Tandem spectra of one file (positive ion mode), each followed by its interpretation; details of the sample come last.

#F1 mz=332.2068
315.134 2
314.113 3
74.097 100 C4H12N+
57.071 8 C4H9+
ID: Tentative composition C16H30NO6+. Elutes at 128 s.

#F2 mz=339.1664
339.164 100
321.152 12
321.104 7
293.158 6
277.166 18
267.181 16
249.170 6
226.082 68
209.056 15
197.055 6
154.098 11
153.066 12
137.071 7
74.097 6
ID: Ranked ion formulas (unconfirmed): C15H23N4O5+ (56% of fragment height). If right, neutral C15H22N4O5, [M+H]+. If C15H23N4O5+: fragments: 277.166 C14H21N4O2+, 267.181 C13H23N4O2+, 226.082 C9H12N3O4+, 209.056 C9H9N2O4+, 154.098 C7H12N3O+, 153.066 C7H9N2O2+, 137.071 C7H9N2O+, 74.097 C4H12N+. Elutes at 129 s.

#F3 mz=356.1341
356.135 10 C16H22NO8+ precursor
338.124 6 C16H20NO7+ loss of H2O
338.084 7
310.091 4
303.317 5
292.117 5
292.082 7 C14H14NO6+ loss of C2H8O2
278.064 4
274.108 6 C15H16NO4+ loss of CH6O4
220.099 4
204.103 4 C12H14NO2+
198.149 8
74.097 100 C4H12N+
57.070 6 C4H9+
ID: Tentative composition C16H22NO8+. Elutes at 130 s.

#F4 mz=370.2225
370.225 64 C19H32NO6+ precursor
352.102 10
334.129 5
324.111 7
310.093 6
306.098 4
297.144 11
282.168 7
260.092 5
234.115 5
218.184 7
218.157 13
74.097 100 C4H12N+
57.071 6 C4H9+
ID: Tentative composition C19H32NO6+. Elutes at 130 s.

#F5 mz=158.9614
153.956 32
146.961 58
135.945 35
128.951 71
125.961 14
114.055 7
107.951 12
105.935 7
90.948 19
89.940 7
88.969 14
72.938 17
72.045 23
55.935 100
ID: Likely inorganic or metal-containing ion. Elutes at 131 s.

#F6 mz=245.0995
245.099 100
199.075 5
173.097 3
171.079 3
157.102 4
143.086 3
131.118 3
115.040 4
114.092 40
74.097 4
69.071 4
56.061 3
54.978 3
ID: Composition C9H18NaO6+; not identified further. This ion alone may not settle the call. Elutes at 131 s.

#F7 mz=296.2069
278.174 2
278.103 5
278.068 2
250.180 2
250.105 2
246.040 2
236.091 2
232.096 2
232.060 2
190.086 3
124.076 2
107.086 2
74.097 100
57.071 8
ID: Small ions: 74.097 C4H12N+. Ranked ion formulas (unconfirmed): C13H30NO6+ (42% of fragment height). Elutes at 131 s.

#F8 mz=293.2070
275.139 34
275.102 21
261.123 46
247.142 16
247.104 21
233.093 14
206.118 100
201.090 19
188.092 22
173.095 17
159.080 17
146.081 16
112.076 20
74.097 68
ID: Tentative composition C13H29N2O5+. This ion alone may not settle the call. Elutes at 133 s.

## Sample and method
Source given for the study: environmental samples
Mass spectrometer: Q Exactive HF
Preparation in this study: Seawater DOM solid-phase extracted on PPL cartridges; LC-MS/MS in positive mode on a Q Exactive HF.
Sample metadata: method: LC-MS/MS positive mode, Q Exactive HF; setting: incubation experiment E1; extract: PPL solid-phase extraction; material: seawater dissolved organic matter
Data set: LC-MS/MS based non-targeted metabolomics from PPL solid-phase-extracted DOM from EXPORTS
Keywords: DOM, LC-MS/MS
